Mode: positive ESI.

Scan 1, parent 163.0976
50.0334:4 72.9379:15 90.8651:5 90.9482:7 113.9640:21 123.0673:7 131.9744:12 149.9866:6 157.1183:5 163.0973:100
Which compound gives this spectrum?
Ion formula C8H11N4+; adduct and structure open. A better scan would help confirm this. Retention 9.2 min.

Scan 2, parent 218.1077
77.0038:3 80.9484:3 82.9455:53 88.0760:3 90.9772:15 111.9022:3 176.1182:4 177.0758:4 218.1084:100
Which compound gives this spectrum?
Reads as inorganic or metal-containing ion. A better scan would help confirm this. Retention 11.8 min.

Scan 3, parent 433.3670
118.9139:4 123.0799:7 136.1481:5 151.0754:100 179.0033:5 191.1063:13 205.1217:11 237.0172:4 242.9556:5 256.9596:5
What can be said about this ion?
Tentative formulas, best first: C28H49O3+ 0.69. Top candidate: [M+H]+ of C28H48O3. If C28H49O3+: peaks explained: 191.1063 C12H15O2+, 151.0754 C9H11O2+, 123.0799 C8H11O+. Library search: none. Retention 8.5 min.

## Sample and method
Species: Rattus norvegicus
Acquired on: Q Exactive
Preparation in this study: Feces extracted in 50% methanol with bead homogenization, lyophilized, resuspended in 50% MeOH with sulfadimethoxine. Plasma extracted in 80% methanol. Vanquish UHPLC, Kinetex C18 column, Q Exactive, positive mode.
Latitude and longitude as deposited: 42.06 N, 87.67 W
Strain: Sprague Dawley
Sleep: ad libitum
Method: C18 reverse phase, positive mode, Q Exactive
Treatment: control diet
Extract: methanol-water methanol-water (1:1)
Time: time point 3
Material: feces
Project: ONR Primary - Stool and Plasma
MassIVE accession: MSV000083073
